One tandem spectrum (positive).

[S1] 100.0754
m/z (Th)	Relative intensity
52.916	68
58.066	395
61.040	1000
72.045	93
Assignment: Best ion formula, uncertain: C5H10NO+. Much of the strong signal is not assigned to this ion. RT 0.3 min. CE 53.

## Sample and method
Organism: Rattus norvegicus
Instrument: Thermo Q Exactive Orbitrap
Health: control (group housed)
Treatment: vehicle (saline)
Material: serum
Time: 3 weeks treatment
This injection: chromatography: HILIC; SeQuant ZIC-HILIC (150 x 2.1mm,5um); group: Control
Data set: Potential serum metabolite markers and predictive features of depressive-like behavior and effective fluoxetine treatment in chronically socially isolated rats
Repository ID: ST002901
